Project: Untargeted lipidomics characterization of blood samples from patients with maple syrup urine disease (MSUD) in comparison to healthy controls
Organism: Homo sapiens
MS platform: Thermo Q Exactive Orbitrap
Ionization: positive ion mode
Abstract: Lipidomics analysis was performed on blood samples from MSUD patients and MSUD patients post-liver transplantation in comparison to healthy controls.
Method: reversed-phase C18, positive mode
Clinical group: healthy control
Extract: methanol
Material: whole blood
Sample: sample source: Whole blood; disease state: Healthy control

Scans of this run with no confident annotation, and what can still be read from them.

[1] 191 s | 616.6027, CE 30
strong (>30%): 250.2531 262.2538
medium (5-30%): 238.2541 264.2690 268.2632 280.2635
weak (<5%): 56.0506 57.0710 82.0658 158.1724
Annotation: Ion formula C41H78NO2+; adduct and structure open. This ion alone may not settle the call.

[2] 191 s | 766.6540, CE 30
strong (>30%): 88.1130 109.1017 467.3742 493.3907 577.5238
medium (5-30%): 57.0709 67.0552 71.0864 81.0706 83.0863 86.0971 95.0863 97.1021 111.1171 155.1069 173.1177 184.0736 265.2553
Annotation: No formula scored well. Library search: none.

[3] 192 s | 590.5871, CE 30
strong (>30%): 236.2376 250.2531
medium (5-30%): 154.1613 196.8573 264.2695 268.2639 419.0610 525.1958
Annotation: Ion formula probably C39H76NO2+.

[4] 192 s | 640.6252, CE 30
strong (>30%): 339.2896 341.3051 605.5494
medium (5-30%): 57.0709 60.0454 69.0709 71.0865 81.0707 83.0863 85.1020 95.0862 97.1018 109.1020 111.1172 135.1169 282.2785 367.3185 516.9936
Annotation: No formula scored well. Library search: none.

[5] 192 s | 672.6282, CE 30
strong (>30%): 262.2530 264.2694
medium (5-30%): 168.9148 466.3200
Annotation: Ion formula probably C44H82NO3+.

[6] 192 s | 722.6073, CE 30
strong (>30%): 59.0614 74.0972 81.0704 [C6H9+] 109.1018 [C8H13+] 147.1168 [C11H15+] 161.1328 [C12H17+] 264.2684 369.3508
medium (5-30%): 83.0863 [C6H11+] 88.1127 98.9608 190.2103 243.2106 527.7922 597.1331
Annotation: Ion formula probably C47H80NO4+. (p = 0.53)

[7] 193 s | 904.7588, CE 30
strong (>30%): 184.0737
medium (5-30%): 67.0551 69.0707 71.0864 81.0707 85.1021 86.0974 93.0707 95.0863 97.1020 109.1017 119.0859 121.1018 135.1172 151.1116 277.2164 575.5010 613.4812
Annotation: No formula scored well. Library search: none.

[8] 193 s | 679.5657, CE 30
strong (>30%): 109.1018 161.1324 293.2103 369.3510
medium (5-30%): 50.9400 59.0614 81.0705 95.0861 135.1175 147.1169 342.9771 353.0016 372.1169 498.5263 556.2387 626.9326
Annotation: Ion formula probably C45H75O4+.

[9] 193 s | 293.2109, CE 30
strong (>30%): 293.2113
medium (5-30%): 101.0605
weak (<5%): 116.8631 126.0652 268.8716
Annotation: Ion formula probably C18H29O3+. This scan alone may not settle the call.

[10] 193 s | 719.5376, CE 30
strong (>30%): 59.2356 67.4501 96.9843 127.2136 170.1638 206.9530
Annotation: Ion formula probably C45H76KO4+. This ion alone may not settle the call. Some main peaks are unassigned, so the spectrum may be mixed.

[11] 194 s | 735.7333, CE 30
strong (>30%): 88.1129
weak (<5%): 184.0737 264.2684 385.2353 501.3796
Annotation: Candidate ion formulas, none certain: C47H95N2O3+ (score 0.31, explains 64%). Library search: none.

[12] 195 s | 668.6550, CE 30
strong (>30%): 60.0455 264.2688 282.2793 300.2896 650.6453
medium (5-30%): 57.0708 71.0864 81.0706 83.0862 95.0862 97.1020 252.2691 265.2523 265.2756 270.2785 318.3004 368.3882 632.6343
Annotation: Probably Cer 42:0;O3, C42H85NO4, as [M+H]+.

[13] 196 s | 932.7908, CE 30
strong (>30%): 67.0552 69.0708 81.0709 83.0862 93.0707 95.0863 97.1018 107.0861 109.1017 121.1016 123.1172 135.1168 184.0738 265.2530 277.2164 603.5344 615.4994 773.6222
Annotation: No formula scored well. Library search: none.

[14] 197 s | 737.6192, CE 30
strong (>30%): 59.0615 [C2H7N2+] 88.1129 [C5H14N+] 102.1286 [C6H16N+]
medium (5-30%): 79.0490 117.0625 119.8613 137.0112 158.9431 161.9621 172.0615 [C7H10NO4+]
Annotation: Ion formula probably C47H81N2O4+. This ion alone may not settle the call. (p = 0.83)

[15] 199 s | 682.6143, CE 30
strong (>30%): 369.3519
medium (5-30%): 57.0709 [C4H9+] 71.0865 [C5H11+] 81.0707 [C6H9+] 83.0865 [C6H11+] 95.0863 [C7H11+] 97.1020 [C7H13+] 109.1016 [C8H13+] 123.1172 [C9H15+] 135.1174 [C10H15+] 147.1170 [C11H15+] 149.1328 [C11H17+] 161.1334 [C12H17+] 175.1484 [C13H19+] 203.1799 [C15H23+] 215.1799 [C16H23+] 219.2110 [C16H27+] 367.3362
Annotation: Ion formula C45H80NO3+; adduct and structure open. Likely class: Steroids and steroid derivatives. (p = 0.95)
